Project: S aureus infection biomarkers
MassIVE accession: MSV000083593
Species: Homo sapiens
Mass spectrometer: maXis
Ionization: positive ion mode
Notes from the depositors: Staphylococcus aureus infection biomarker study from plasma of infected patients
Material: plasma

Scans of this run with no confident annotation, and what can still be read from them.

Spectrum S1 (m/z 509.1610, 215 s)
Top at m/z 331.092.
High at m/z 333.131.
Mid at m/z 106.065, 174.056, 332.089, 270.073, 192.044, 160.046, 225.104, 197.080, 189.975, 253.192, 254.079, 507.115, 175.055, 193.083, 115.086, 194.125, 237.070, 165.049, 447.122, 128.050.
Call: By mass alone: 128.050 C9H6N+, 115.086 C5H11N2O+, 106.065 C7H8N+. No formula scored well. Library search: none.

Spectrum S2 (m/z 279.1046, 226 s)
Top at m/z 127.034 [C7H5F2+ (C6H8N4O lost)], 224.061 [C10H8F2N3O+ (C3H5N lost)].
High at m/z 165.050 [C10H7F2+ (C3H6N4O lost)].
Mid at m/z 279.104 [C13H13F2N4O+ precursor], 192.063, 164.042 [C10H6F2+•], 173.050, 151.036, 128.040, 234.085, 167.067, 155.031, 166.051, 225.065, 210.069.
Low at m/z 156.038.
Call: C13H13F2N4O+; most likely C13H12F2N4O as [M+H]+. No structure assigned. Class: Benzene and substituted derivatives. Estimated probability 0.89.
Ranked candidates for C13H12F2N4O [M+H]+: 45% CC(C#N)C(O)(Cn1cncn1)c1ccc(F)cc1F | 26% CC(C#N)C(O)(Cn1cncn1)c1cc(F)ccc1F | 29% not listed

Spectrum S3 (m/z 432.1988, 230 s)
Top at m/z 167.085 [C13H11+].
High at m/z 313.156.
Mid at m/z 252.103, 254.101 [C12H16NO5+ (C11H14O2 lost)], 253.109 [C16H15NO2+•], 168.088, 131.035, 137.024 [C7H5O3+], 239.117, 285.156, 270.060 [C11H12NO7+ (C12H18 lost)], 283.071, 208.061, 313.110, 115.050, 143.083, 108.081 [C7H10N+], 135.127.
Low at m/z 92.019, 235.098.
Call: Tentative composition C23H30NO7+. This scan alone may not settle the call. Estimated probability 0.86.

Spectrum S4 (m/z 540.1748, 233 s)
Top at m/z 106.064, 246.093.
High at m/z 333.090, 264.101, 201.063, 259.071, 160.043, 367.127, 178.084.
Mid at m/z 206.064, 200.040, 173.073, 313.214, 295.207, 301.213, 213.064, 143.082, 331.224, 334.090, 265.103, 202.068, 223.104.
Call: By mass alone: 106.064 C7H8N+. No formula scored well. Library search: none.

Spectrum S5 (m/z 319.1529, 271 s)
Top at m/z 161.060 [C10H9O2+ (C8H14O3 lost)], 133.064 [C9H9O+ (C9H14O4 lost)], 188.083 [C12H12O2+•].
High at m/z 189.054 [C11H9O3+ (C7H14O2 lost)], 171.046, 159.030, 161.094, 231.100 [C14H15O3+ (C4H8O2 lost)].
Mid at m/z 189.087, 173.060, 145.064 [C10H9O+ (C8H14O4 lost)], 203.106 [C13H15O2+ (C5H8O3 lost)], 203.143 [C14H19O+ (C4H4O4 lost)], 175.112, 159.080 [C11H11O+ (C7H12O4 lost)], 160.087 [C11H12O+•], 191.142 [C13H19O+ (C5H4O4 lost)], 187.075 [C12H11O2+ (C6H12O3 lost)], 205.121 [C13H17O2+ (C5H6O3 lost)], 119.048 [C8H7O+], 213.091, 107.048 [C7H7O+].
Call: C18H23O5+; most likely C18H22O5 as [M+H]+. No structure assigned. Estimated probability 0.79.

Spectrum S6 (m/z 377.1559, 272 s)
Top at m/z 199.021 [C6H8NaO6+ (C12H18O lost)].
Mid at m/z 181.009 [C6H6NaO5+ (C12H20O2 lost)], 141.017 [C6H5O4+], 197.081, 159.051, 161.062, 200.025, 110.975, 265.075, 189.005, 133.098, 128.983, 305.108, 160.053, 186.989, 95.013 [C5H3O2+], 152.985, 190.986, 133.065 [C9H9O+], 121.063 [C8H9O+], 140.019, 119.085 [C9H11+].
Call: C18H26NaO7+; most likely C18H26O7 as [M+Na]+. No structure assigned. Estimated probability 0.76.
Ranked candidates for C18H26O7 [M+Na]+: 34% Propofol .beta.-Glucuronide, CC(C)c1cccc(C(C)C)c1OC1OC(C(=O)O)C(O)C(O)C1O | 66% not listed

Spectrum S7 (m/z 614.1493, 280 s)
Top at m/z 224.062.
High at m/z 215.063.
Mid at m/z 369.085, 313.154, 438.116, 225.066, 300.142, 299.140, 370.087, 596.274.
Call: C28H26F2N5O7S+; most likely C28H25F2N5O7S as [M+H]+. No structure assigned. Class: Benzene and substituted derivatives. Estimated probability 0.82.
Ranked candidates for C28H25F2N5O7S [M+H]+: 12% CC(c1nc(-c2ccc(C#N)cc2)cs1)C(Cn1cncn1)(OC1OC(C(=O)O)C(O)C(O)C1O)c1ccc(F)cc1F (in silico) | 6% CC(c1nc(-c2ccc(C#N)cc2)cs1)C(Cn1cncn1)(OC1OC(C(=O)O)C(O)C(O)C1O)c1cc(F)ccc1F (in silico) | 82% not listed

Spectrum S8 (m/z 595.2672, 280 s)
Top at m/z 299.137 [C17H19N2O3+].
High at m/z 582.263, 313.152.
Mid at m/z 311.138, 296.125, 283.124 [C19H20Cl+], 287.142 [C21H19O+], 241.132 [C15H17N2O+], 285.122, 267.114, 225.104 [C13H18ClO+], 522.239 [C31H37ClNO4+ (CH3N3O lost)], 115.086 [C5H11N2O+], 509.227 [C28H34ClN4O3+ (C4H6O2 lost)], 490.212 [C30H33ClNO3+ (C2H7N3O2 lost)], 227.120, 435.160 [C29H24ClN2+ (C3H16N2O5 lost)], 236.108, 283.093 [C12H16ClN4O2+], 106.066, 436.204 [C27H31ClNO2+ (C5H9N3O3 lost)], 564.256.
Call: Tentative composition C32H40ClN4O5+. Estimated probability 0.59.
